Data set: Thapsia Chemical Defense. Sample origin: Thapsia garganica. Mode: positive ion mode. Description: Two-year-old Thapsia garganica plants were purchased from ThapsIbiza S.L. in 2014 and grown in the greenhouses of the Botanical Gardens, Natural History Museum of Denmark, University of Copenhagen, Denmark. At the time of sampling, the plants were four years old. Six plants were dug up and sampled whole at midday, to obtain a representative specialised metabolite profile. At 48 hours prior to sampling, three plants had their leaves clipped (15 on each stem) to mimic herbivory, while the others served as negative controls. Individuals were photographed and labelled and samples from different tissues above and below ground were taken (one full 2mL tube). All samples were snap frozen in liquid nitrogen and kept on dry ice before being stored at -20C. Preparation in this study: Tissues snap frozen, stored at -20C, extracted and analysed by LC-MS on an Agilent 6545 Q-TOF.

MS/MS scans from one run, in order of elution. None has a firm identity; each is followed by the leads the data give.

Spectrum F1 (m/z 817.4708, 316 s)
(550.277 3%) (591.315 1%) (634.368 8%) (662.363 3%) (663.370 7%) (673.391 2%) (674.400 26%) (675.401 3%) (703.404 6%) (713.423 9%) (714.430 39%) (715.437 19%) (719.399 3%) (759.428 40%) (760.428 5%) (771.463 17%)(C42H68NaO11+ (loss of CH2O2)) (772.461 2%) (817.470 100%)(C43H70NaO13+ (precursor))
Result: Best ion formula, uncertain: C43H70NaO13+. A better scan would help confirm this.

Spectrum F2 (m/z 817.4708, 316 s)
(491.262 8%) (550.272 9%) (605.328 7%) (619.348 7%)(C34H51O10+ (loss of C9H19NaO3)) (620.352 5%) (633.362 6%) (634.367 14%) (663.370 30%) (673.392 13%) (674.398 46%) (703.402 14%) (713.421 33%) (714.430 93%) (715.438 42%) (719.396 16%) (759.427 100%) (771.463 28%)(C42H68NaO11+ (loss of CH2O2)) (817.471 6%)(C43H70NaO13+ (precursor))
Result: Best ion formula, uncertain: C43H70NaO13+. A better scan would help confirm this.

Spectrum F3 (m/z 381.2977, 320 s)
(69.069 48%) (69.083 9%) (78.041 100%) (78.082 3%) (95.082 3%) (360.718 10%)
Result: The ion is C21H42NaO4+. Another ion of the same compound would help confirm this. Some main peaks are unassigned, so the spectrum may be mixed.

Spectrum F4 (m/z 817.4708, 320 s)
(550.275 6%) (619.343 4%) (634.368 47%) (635.370 5%) (662.362 14%) (663.371 44%) (674.399 87%) (675.403 7%) (679.364 4%) (703.403 18%) (707.358 5%) (713.421 8%) (714.430 14%) (715.438 7%) (719.397 15%) (759.425 14%) (771.466 13%)(C42H68NaO11+ (loss of CH2O2)) (817.470 100%)(C43H70NaO13+ (precursor))
Result: Best ion formula, uncertain: C43H70NaO13+. A better scan would help confirm this.

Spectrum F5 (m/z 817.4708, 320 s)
(491.263 5%) (519.292 5%) (550.275 21%) (619.343 19%) (634.369 62%) (662.358 9%) (663.371 100%) (673.390 6%) (674.400 96%) (675.403 12%) (679.363 9%) (703.402 35%) (713.425 11%) (714.431 31%) (715.435 11%) (719.396 35%) (759.428 35%) (771.465 12%)(C42H68NaO11+ (loss of CH2O2))
Result: Best ion formula, uncertain: C43H70NaO13+. A better scan would help confirm this.

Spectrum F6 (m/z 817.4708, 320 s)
(185.041 13%)(C6H10NaO5+) (243.083 12%)(C9H16NaO6+) (301.088 17%)(C11H18NaO8+) (357.153 13%) (373.109 14%) (385.181 12%) (491.261 54%) (519.291 31%) (563.282 35%) (591.315 28%) (605.329 14%) (619.343 30%) (633.360 13%) (663.371 100%) (673.391 26%) (703.403 30%) (713.421 13%) (719.401 12%)(C39H59O12+ (loss of C4H11NaO))
Result: Best ion formula, uncertain: C43H70NaO13+. A better scan would help confirm this.

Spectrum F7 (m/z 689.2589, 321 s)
(527.169 28%) (543.235 19%) (569.217 22%) (579.257 31%) (586.221 26%)(C35H33NNaO6+ (loss of C2H5N3O2)) (587.226 27%) (598.217 79%) (599.224 26%) (600.198 49%) (601.241 72%) (602.249 100%) (607.254 28%) (614.214 27%)(C36H33NNaO7+ (loss of CH5N3O)) (615.221 42%) (629.234 51%)(C35H34N4NaO6+ (loss of C2H4O2)) (657.229 19%)(C36H34N4NaO7+ (loss of CH4O)) (661.261 22%)(C36H38N4NaO7+ (loss of CO)) (689.255 44%)(C37H38N4NaO8+ (precursor))
Result: Ion C37H38N4NaO8+, likely [M+Na]+ of C37H38N4O8; structure open. Another ion of the same compound would help confirm this.

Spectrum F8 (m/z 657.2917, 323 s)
(537.249 1%) (581.273 1%) (597.269 2%)(C34H37N4O6+ (loss of C2H4O2)) (598.277 1%) (613.301 11%)(C35H41N4O6+ (loss of CO2)) (614.296 1%) (625.265 35%)(C35H37N4O7+ (loss of CH4O)) (625.386 1%) (626.267 4%) (657.291 100%)(C36H41N4O8+ (precursor))
Result: Best ion formula, uncertain: C36H41N4O8+. A better scan would help confirm this.

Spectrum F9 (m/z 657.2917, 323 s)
(510.261 2%) (521.253 2%) (537.250 6%) (538.255 4%) (553.280 5%) (565.245 2%) (570.281 2%) (581.273 9%)(C34H37N4O5+ (loss of C2H4O3)) (583.251 2%) (597.270 23%)(C34H37N4O6+ (loss of C2H4O2)) (598.275 2%) (613.301 70%)(C35H41N4O6+ (loss of CO2)) (613.423 2%) (614.303 4%) (625.265 100%)(C35H37N4O7+ (loss of CH4O)) (625.389 3%) (626.267 8%) (657.291 31%)(C36H41N4O8+ (precursor))
Result: Best ion formula, uncertain: C36H41N4O8+. A better scan would help confirm this.

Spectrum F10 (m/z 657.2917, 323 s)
(423.216 20%) (461.233 14%) (479.243 18%) (493.260 29%) (494.264 19%) (495.239 29%)(C30H31N4O3+ (loss of C6H10O5)) (496.244 15%) (508.246 25%) (509.254 36%) (510.261 40%) (511.269 38%) (521.254 32%) (523.233 14%) (537.249 100%) (538.255 27%) (553.278 25%) (581.277 15%)(C34H37N4O5+ (loss of C2H4O3)) (597.268 19%)(C34H37N4O6+ (loss of C2H4O2))
Result: Ion C36H41N4O8+, likely [M+H]+ of C36H40N4O8; structure open.

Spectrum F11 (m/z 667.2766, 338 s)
(73.028 48%)(C3H5O2+) (97.101 47%)(C7H13+) (157.048 50%)(C5H7N3O3+•) (186.221 46%) (455.220 46%) (477.189 48%) (501.191 62%) (505.214 40%)(C35H27N3O+•) (531.236 40%) (534.224 44%) (547.240 47%)(C31H35N2O7+ (loss of C6H4N2O)) (552.251 48%) (561.215 44%)(C33H29N4O5+ (loss of C4H10O3)) (579.257 86%)(C34H35N4O5+ (loss of C3H4O3)) (589.241 81%)(C35H33N4O5+ (loss of C2H6O3)) (593.238 100%)(C34H33N4O6+ (loss of C3H6O2)) (607.253 86%)(C35H35N4O6+ (loss of C2H4O2)) (608.251 42%)(C36H36N2O7+•)
Result: Best ion formula, uncertain: C37H39N4O8+.

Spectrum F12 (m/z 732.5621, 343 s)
(60.043 1%) (272.256 3%) (280.262 5%)(C18H34NO+) (298.273 1%) (516.475 2%) (534.488 11%)(C34H64NO3+ (loss of C6H14O7)) (552.498 52%)(C34H66NO4+ (loss of C6H12O6)) (552.614 2%) (553.500 4%) (570.509 100%)(C34H68NO5+ (loss of C6H10O5)) (570.626 3%) (571.512 7%) (714.549 1%)
Result: Tentatively the lipid HexCer 34:1;O4 (C40H77NO10, [M+H]+).

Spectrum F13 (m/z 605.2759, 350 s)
(109.867 1%) (133.103 1%) (213.062 1%) (223.064 1%)(C14H9NO2+•) (281.129 1%)(C17H17N2O2+) (347.296 1%) (459.223 1%)(C28H31N2O4+ (loss of C8H6N2O)) (472.223 2%) (473.229 1%) (477.224 2%) (517.260 1%)(C33H33N4O2+ (loss of C3H4O3)) (545.257 4%)(C34H33N4O3+ (loss of C2H4O2)) (573.247 2%)(C35H33N4O4+ (loss of CH4O)) (577.288 1%) (601.630 1%) (602.450 1%) (605.276 100%)(C36H37N4O5+ (precursor))
Result: Best ion formula, uncertain: C36H37N4O5+.
Structure candidates for C36H36N4O5 [M+H]+, most likely first: 16% C=CC1=C(C)c2cc3[nH]c(cc4c(CCC(=O)O)c(C)c(cc5nc(cc1n2)C(C)=C5C=C)n4CC=O)c(CCC(=O)O)c3C; 10% COC(OC)c1cnc(C(=O)Nc2cccc(-c3cccc(NC(=O)c4cc(C5CC5)c(C=O)cn4)c3C)c2C)cc1C1CC1; 74% something else

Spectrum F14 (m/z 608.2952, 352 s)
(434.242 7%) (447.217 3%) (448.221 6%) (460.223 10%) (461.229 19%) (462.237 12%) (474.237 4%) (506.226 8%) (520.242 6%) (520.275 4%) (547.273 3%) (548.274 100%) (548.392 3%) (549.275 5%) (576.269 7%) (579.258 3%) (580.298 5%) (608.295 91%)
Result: Best ion formula, uncertain: C36H39N4O5+. The selected precursor is its M+1 isotope peak.

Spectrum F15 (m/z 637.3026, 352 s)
(545.254 12%)(C34H33N4O3+ (loss of C3H8O3)) (563.265 1%) (573.249 3%)(C35H33N4O4+ (loss of C2H8O2)) (577.280 1%) (605.276 30%)(C36H37N4O5+ (loss of CH4O)) (605.390 1%) (606.278 2%) (637.301 100%)(C37H41N4O6+ (precursor))
Result: Ion C37H41N4O6+, likely [M+H]+ of C37H40N4O6; structure open. Class: Tetrapyrroles and derivatives.
Structure candidates for C37H40N4O6 [M+H]+, most likely first: 8% C=Cc1c2[nH]c(c1C)C=C1NC(=C3c4[nH]c(c(C)c4C(=O)C3C(=O)OC)C=c3[nH]c(c(C=O)c3CC)=C2)C(CCC(=O)OCC)C1C; 8% C=Cc1c(C)c2cc3nc(c(CC(=O)OC)c4nc(cc5[nH]c(cc1[nH]2)c(C)c5CC)C(C)=C4C(=O)OC)C(CCC(=O)OC)=C3C (in silico); 84% something else
